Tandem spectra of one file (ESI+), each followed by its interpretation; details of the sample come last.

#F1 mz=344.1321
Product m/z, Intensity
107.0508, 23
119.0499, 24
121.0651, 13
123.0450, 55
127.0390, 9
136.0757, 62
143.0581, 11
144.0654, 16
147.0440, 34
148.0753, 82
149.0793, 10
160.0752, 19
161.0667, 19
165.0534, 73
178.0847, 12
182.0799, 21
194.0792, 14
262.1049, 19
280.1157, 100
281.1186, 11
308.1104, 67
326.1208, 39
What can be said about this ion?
[M+H]+ of C15H21NO8; probably N-Fructosyl tyrosine, O=C(O)C(Cc1ccc(O)cc1)NCC1(O)OC(CO)C(O)C1O or a near isomer. Likely class: Carboxylic acids and derivatives. Confidence 0.81. It comes off at 0.4 min.
Structure candidates for C15H21NO8 [M+H]+, most likely first: 16% N-(1-deoxy-fructopyranos-1-yl)-tyrosine betaine, O=C(O)C(Cc1ccc(O)cc1)NCC1(O)OCC(O)C(O)C1O | 16% N-Fructosyl tyrosine, O=C(O)C(Cc1ccc(O)cc1)NCC1(O)OC(CO)C(O)C1O | 4% O=C(O)C(Cc1ccc(O)cc1)NCC(=O)C(O)C(O)C(O)CO | 64% something else
Annotated peaks: 326.1208 C15H20NO7+ | 308.1104 C15H18NO6+ | 280.1157 C14H18NO5+ | 262.1049 C14H16NO4+ | 194.0792 C10H12NO3+ | 182.0799 C9H12NO3+ | 178.0847 C10H12NO2+ | 165.0534 C9H9O3+ | 160.0752 C10H10NO+ | 148.0753 C9H10NO+ | 147.0440 C9H7O2+ | 144.0654 C6H10NO3+ | 136.0757 C8H10NO+ | 127.0390 C6H7O3+ | 123.0450 C7H7O2+ | 121.0651 C8H9O+ | 119.0499 C8H7O+ | 107.0508 C7H7O+

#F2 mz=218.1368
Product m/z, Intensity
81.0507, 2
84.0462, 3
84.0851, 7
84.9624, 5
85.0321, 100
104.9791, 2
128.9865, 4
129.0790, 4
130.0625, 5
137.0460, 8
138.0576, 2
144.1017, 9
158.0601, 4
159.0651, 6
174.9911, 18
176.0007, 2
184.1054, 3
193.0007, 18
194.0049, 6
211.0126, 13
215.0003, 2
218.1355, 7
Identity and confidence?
Composition C10H20NO4+; not identified further. Much of the strong signal is not assigned to this ion. It comes off at 0.5 min.

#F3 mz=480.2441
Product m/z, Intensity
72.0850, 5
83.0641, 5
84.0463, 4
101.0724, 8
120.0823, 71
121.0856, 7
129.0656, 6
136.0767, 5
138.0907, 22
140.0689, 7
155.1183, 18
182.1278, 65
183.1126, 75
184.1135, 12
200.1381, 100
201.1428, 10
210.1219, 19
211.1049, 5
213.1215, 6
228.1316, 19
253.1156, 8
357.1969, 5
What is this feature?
Ion formula probably C22H34N5O7+. This ion alone may not settle the call. Confidence 0.55. It comes off at 3.1 min.
Annotated peaks: 210.1219 C10H16N3O2+ | 200.1381 C9H18N3O2+ | 183.1126 C9H15N2O2+ | 182.1278 C9H16N3O+ | 155.1183 C8H15N2O+ | 138.0907 C8H12NO+ | 136.0767 C8H10NO+ | 129.0656 C5H9N2O2+ | 120.0823 C8H10N+ | 101.0724 C4H9N2O+

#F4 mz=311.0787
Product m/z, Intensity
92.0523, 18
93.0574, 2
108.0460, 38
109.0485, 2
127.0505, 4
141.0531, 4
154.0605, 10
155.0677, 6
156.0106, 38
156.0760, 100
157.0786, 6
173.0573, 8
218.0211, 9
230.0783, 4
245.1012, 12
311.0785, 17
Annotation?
Likely Sulfadimethoxine, COc1cc(NS(=O)(=O)c2ccc(N)cc2)nc(OC)n1 (C12H14N4O4S, [M+H]+). Likely class: Benzene and substituted derivatives. Confidence 0.79. It comes off at 4.6 min.
Structure candidates for C12H14N4O4S [M+H]+, most likely first: 79% Sulfadimethoxine, COc1cc(NS(=O)(=O)c2ccc(N)cc2)nc(OC)n1 | 9% sulphamoprine, COc1cc(OC)nc(NS(=O)(=O)c2ccc(N)cc2)n1 | 5% Sulfadoxine, COc1ncnc(NS(=O)(=O)c2ccc(N)cc2)c1OC | 7% something else
Annotated peaks: 311.0785 precursor | 245.1012 C12H13N4O2+ | 156.0760 C6H10N3O2+ (*Nc1cc(OC)nc(OC)n1) | 156.0106 C6H6NO2S+ (*S(=O)(=O)c1ccc(N)cc1) | 154.0605 C6H8N3O2+ (*Nc1cc(OC)nc(OC)n1) | 92.0523 C3H10NS+

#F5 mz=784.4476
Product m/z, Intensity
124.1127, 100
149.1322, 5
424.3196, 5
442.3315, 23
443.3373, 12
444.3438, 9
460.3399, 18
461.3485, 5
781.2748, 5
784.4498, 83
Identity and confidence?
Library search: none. No formula scored well. Precursor loses C12H20O10 to 460.3399. Low-mass fragments fit 124.1127 C8H14N+. It comes off at 4.8 min.

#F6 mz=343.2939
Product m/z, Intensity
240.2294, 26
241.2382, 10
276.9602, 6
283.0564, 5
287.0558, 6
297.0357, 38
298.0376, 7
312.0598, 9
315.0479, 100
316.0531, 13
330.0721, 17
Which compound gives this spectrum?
Ion formula probably C19H39N2O3+. Much of the strong signal is not assigned to this ion. It comes off at 5.9 min.

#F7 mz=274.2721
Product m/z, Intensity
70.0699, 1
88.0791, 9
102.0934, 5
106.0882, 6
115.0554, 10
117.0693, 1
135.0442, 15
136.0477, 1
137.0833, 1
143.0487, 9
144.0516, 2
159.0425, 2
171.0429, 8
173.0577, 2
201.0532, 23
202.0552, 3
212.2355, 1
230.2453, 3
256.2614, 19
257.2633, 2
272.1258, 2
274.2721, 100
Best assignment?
Composition C16H36NO2+; not identified further. It comes off at 5.9 min.

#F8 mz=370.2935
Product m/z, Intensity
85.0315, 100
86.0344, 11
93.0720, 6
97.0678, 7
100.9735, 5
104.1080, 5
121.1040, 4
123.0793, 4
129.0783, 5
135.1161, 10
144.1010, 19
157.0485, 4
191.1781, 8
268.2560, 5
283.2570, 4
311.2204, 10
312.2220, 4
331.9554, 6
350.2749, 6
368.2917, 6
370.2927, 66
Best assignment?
Ion formula probably C21H40NO4+. The call may need more than this one scan. Much of the strong signal is not assigned to this ion. It comes off at 6.6 min.

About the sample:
Source given for the study: food metagenome
Instrument: maXis
Preparation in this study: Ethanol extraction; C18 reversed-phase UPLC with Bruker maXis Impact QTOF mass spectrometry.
Method: C18 RP-UPLC, Bruker maXis Impact QTOF
Material: food
Extract: ethanol
Data set: ONR - Human Diet - QTOF
